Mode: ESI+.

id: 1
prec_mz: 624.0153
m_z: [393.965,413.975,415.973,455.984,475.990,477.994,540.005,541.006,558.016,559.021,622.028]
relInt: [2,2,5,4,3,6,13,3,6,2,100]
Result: Likely inorganic or metal-containing ion. This scan alone may not settle the call. RT = 361 s

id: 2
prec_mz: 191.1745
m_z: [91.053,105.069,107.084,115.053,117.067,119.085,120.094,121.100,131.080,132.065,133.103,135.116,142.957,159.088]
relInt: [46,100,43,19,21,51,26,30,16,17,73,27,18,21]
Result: Formula: undetermined. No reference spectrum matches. RT = 376 s

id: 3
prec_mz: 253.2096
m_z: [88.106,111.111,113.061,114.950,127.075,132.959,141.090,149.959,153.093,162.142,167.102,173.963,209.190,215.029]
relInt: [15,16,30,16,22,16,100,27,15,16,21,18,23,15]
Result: Formula: undetermined. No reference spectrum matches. RT = 377 s

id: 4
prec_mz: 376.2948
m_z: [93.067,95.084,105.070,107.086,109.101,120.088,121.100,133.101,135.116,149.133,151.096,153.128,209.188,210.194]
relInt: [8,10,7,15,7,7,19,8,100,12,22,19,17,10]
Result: Candidate ion formulas, none certain: C22H38N3O2+, score 0.19. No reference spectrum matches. RT = 380 s

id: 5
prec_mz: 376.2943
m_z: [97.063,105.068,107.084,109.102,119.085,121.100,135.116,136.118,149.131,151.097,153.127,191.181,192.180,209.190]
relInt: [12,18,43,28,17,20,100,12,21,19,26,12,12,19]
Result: Small ions: 109.102 C8H13+. Candidate ion formulas, none certain: C22H38N3O2+, score 0.26. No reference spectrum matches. RT = 382 s

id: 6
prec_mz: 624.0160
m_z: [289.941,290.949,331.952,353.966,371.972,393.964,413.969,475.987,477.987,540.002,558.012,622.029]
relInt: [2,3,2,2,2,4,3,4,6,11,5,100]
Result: Likely inorganic or metal-containing ion. RT = 423 s

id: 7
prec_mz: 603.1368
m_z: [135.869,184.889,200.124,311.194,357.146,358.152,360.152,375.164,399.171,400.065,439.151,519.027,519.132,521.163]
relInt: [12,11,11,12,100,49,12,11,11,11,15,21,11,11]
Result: Formula: undetermined. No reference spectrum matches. RT = 497 s

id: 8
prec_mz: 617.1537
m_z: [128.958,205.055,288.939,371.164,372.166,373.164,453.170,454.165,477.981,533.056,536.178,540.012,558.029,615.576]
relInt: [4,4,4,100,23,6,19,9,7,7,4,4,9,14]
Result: Formula: undetermined. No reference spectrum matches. RT = 541 s

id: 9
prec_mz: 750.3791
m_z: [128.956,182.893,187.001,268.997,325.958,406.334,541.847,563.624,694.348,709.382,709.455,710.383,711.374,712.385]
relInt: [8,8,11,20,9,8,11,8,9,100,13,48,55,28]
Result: Candidate ion formulas, none certain: C35H61NO14P+, score 0.10. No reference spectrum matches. RT = 565 s

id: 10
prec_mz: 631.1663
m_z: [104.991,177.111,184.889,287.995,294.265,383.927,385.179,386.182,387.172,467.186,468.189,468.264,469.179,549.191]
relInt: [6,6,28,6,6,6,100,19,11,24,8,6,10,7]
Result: Formula: undetermined. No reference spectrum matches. RT = 580 s

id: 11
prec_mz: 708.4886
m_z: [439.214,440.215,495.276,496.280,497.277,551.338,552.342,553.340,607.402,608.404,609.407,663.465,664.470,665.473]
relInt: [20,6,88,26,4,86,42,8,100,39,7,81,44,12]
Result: Neutral losses: CH3NO to 663.465. Candidate ion formulas, none certain: C36H70NO12+, score 0.11. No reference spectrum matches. RT = 632 s

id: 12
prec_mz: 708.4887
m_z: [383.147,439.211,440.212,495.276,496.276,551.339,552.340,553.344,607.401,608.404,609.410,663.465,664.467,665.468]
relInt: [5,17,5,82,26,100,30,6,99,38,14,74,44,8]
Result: Neutral losses: CH3NO to 663.465. Candidate ion formulas, none certain: C36H70NO12+, score 0.11. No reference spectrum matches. RT = 634 s

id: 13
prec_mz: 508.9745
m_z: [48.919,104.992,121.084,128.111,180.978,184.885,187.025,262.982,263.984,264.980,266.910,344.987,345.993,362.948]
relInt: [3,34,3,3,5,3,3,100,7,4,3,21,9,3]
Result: Likely inorganic or metal-containing ion. RT = 643 s

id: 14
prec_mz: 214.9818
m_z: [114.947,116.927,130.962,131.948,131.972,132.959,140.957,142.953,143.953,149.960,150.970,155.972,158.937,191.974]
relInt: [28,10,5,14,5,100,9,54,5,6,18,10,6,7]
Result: Likely inorganic or metal-containing ion. RT = 652 s

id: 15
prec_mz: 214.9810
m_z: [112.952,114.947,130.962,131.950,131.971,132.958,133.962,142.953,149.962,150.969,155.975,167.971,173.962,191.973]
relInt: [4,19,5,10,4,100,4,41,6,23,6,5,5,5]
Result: Likely inorganic or metal-containing ion. RT = 654 s

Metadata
Mass spectrometer: impact
Preparation in this study: Sea surface water extracted on C18 or carbon solid phase; aerosol collected as sea spray; injections of 5-20 uL; reversed-phase LC on Bruker maXis Impact QTOF.
Sample metadata: method: injection 10 uL; material: sea spray aerosol; extract: aerosol headspace collection
Project: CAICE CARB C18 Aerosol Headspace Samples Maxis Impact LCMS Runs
